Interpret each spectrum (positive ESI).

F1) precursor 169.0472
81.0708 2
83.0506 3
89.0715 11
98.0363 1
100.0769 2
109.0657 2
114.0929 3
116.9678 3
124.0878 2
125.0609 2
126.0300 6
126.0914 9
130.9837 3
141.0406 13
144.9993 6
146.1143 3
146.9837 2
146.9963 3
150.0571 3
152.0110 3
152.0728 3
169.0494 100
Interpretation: No annotation. RT = 0.9 min

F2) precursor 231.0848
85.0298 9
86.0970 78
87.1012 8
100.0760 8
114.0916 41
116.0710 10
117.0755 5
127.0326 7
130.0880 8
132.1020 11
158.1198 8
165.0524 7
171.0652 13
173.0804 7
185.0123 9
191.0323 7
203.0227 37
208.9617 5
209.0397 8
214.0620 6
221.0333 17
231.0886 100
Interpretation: Neutral losses: C2H4O2 to 171.0652. Small ions: 100.0760 C5H10NO+. RT = 0.9 min

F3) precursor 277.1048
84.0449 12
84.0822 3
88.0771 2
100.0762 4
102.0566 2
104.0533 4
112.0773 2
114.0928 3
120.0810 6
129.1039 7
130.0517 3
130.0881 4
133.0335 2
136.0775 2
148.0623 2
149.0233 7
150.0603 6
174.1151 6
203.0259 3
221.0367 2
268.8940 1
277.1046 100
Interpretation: Neutral losses: C5H7NO3 to 148.0623. Small ions: 148.0623 C6H6N5+, 120.0810 C8H10N+, 100.0762 C5H10NO+, 84.0449 C4H6NO+. RT = 0.9 min

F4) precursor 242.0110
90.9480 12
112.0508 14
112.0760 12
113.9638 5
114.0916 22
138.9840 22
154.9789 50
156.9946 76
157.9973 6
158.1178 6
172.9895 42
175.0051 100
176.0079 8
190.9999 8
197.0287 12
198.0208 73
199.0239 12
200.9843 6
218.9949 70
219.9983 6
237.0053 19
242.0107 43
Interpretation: Probably not a sample metabolite as such: iron adduct ion, FeC8H12NO4+. RT = 0.9 min

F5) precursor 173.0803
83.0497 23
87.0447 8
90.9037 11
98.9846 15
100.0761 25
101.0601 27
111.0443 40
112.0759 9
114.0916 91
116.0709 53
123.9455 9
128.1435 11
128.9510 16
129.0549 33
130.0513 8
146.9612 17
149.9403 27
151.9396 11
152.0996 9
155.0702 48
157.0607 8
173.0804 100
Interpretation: Best ion formula, uncertain: C8H13O4+. RT = 0.8 min

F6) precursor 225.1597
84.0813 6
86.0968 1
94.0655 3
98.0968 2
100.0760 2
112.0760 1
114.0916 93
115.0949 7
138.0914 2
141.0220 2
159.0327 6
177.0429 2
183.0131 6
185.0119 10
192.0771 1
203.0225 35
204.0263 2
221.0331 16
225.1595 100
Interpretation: C12H21N2O2+; most likely C12H20N2O2 as [M+H]+. No structure assigned. A better scan would help confirm this. RT = 0.9 min.
Peak assignments: m/z 225.1595 C12H21N2O2+ (precursor); m/z 114.0916 C6H12NO+; m/z 84.0813 C5H10N+

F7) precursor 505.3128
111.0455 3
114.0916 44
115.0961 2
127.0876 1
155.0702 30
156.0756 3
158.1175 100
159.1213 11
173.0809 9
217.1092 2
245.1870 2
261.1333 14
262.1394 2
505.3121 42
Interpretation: Best ion formula, uncertain: C24H45N2O9+. RT = 0.9 min.
Peak assignments: m/z 505.3121 C24H45N2O9+ (precursor); m/z 261.1333 C12H21O6+; m/z 173.0809 C8H13O4+; m/z 158.1175 C8H16NO2+; m/z 114.0916 C6H12NO+

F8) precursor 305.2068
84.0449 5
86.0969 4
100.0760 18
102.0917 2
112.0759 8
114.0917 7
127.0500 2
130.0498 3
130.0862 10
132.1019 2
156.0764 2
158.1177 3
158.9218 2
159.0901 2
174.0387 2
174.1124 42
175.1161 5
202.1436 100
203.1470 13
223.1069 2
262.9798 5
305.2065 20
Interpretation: Candidate ion formulas, none certain: C14H29N2O5+ (score 0.52, explains 75%). The first would be C14H28N2O5 as [M+H]+. Under C14H29N2O5+: assigned ions: 202.1436 C10H20NO3+, 174.1124 C8H16NO3+, 130.0862 C6H12NO2+, 114.0917 C6H12NO+, 112.0759 C6H10NO+, 100.0760 C5H10NO+, 86.0969 C5H12N+, 84.0449 C4H6NO+. RT = 0.8 min

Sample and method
Organism or sample type: Homo sapiens
Instrument: Q Exactive
Preparation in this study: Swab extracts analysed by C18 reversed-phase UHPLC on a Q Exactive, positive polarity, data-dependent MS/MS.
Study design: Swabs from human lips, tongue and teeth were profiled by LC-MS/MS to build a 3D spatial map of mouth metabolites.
Method: C18 RP-UHPLC, Q Exactive, positive mode
Material: mouth swab
Title: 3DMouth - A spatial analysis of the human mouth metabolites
